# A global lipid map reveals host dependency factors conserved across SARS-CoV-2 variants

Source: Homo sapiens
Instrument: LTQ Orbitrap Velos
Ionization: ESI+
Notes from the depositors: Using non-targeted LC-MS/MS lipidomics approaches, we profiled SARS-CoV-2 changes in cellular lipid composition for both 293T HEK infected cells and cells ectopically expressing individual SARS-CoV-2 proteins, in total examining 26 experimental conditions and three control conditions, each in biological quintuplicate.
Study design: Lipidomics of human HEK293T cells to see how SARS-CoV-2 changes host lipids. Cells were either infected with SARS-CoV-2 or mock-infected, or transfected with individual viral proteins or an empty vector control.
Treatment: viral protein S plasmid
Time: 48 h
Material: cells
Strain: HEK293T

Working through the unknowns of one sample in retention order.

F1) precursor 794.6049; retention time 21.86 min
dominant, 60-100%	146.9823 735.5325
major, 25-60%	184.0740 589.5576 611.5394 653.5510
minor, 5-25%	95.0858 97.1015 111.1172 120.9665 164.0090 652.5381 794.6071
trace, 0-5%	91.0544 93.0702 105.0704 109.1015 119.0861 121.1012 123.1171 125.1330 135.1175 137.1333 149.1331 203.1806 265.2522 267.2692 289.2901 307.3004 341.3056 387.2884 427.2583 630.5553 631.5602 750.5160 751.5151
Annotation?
Tentatively the lipid PC O-36:2 (C44H86NO7P, [M+Na]+). Confidence 0.64.
Assigned peaks: m/z 95.0858 C7H11+; m/z 97.1015 C7H13+; m/z 111.1172 C8H15+; m/z 146.9823 C2H5NaO4P+; m/z 164.0090 C2H8NNaO4P+; m/z 589.5576 C39H73O3+; m/z 735.5325 C41H77NaO7P+; m/z 794.6071 C44H86NNaO7P+ (precursor)

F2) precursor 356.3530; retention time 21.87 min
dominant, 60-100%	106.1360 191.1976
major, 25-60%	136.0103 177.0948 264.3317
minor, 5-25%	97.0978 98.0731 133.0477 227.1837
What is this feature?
Ion formula probably C22H46NO2+.

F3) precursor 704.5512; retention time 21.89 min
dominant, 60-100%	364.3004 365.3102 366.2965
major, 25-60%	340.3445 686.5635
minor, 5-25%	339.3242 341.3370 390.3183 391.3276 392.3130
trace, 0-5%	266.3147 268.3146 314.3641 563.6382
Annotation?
Ion formula probably C39H77NO7P+. The selected precursor is its M+2 isotope peak.

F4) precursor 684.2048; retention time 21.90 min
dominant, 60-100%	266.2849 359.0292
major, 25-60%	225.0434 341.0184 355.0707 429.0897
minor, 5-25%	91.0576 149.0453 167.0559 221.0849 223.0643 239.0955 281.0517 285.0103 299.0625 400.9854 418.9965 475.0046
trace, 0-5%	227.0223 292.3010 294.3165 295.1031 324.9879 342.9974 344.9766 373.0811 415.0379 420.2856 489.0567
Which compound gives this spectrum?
Reads as siloxane background ion. Confidence 0.95.

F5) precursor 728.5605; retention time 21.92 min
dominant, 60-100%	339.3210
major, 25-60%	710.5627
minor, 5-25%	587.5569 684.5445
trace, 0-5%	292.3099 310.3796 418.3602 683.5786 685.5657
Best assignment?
Ion formula probably C41H79NO7P+. Much of the strong signal is not assigned to this ion.

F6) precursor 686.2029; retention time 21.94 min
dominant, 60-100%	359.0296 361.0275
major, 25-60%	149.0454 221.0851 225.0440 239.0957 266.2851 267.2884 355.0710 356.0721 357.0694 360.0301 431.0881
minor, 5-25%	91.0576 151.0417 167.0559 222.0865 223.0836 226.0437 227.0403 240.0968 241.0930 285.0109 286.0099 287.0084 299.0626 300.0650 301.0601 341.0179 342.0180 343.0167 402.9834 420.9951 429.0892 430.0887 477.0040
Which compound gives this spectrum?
Reads as siloxane background ion. Confidence 0.95.

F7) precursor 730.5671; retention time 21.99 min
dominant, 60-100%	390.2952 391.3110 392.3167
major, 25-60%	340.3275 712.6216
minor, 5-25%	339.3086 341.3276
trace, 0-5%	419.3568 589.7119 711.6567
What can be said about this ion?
Ion formula probably C41H79NO7P+. The selected precursor is its M+2 isotope peak.

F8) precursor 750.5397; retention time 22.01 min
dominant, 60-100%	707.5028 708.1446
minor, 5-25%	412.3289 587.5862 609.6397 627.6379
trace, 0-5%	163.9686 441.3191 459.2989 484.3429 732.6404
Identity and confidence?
Ion formula probably C41H78NNaO7P+. Another ion of the same compound would help confirm this.

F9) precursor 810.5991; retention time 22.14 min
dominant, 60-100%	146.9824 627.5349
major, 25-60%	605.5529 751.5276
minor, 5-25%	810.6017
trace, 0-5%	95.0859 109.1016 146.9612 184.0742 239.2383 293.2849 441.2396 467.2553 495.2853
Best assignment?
Composition C44H86NNaO8P+; not identified further. A better scan would help confirm this. Confidence 0.90.
Assigned peaks: m/z 146.9824 C2H5NaO4P+; m/z 605.5529 C39H73O4+; m/z 751.5276 C41H77NaO8P+; m/z 810.6017 C44H86NNaO8P+ (precursor)

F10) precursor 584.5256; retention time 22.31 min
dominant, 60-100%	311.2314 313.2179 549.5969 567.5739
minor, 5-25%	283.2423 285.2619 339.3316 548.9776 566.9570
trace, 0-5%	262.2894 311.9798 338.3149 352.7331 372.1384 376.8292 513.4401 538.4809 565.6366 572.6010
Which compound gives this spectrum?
Ion formula probably C35H70NO5+. A better scan would help confirm this. Much of the strong signal is not assigned to this ion.

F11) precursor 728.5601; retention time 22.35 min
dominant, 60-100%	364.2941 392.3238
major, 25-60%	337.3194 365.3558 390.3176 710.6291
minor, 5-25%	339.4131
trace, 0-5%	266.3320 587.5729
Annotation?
Ion formula probably C41H79NO7P+. A better scan would help confirm this.

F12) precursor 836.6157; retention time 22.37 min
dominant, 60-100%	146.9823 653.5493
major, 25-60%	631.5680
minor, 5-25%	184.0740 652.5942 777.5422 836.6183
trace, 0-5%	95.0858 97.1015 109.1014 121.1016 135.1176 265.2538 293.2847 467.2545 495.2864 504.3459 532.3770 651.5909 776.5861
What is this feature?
C46H88NNaO8P+; most likely C46H88NO8P as [M+Na]+. No structure assigned. A better scan would help confirm this. Confidence 0.82.
Assigned peaks: m/z 146.9823 C2H5NaO4P+; m/z 467.2545 C23H41NaO6P+; m/z 777.5422 C43H79NaO8P+; m/z 836.6183 C46H88NNaO8P+ (precursor)

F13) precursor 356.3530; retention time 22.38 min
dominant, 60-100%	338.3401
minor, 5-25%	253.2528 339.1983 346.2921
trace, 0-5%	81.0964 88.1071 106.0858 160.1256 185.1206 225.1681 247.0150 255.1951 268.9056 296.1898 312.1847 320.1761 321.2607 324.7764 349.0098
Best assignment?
Ion formula probably C22H46NO2+.

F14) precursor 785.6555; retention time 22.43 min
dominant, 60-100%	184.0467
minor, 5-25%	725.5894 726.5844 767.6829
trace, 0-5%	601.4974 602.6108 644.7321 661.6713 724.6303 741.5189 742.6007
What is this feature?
Ion formula probably C45H90N2O6P+.

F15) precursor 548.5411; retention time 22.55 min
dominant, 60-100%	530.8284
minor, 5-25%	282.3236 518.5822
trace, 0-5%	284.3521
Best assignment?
Composition C36H70NO2+; not identified further. A better scan would help confirm this. Much of the strong signal is not assigned to this ion.

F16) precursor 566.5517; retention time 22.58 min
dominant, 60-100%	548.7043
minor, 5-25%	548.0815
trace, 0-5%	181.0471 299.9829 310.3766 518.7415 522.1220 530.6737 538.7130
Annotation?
Ion formula probably C36H72NO3+. A better scan would help confirm this. Much of the strong signal is not assigned to this ion.
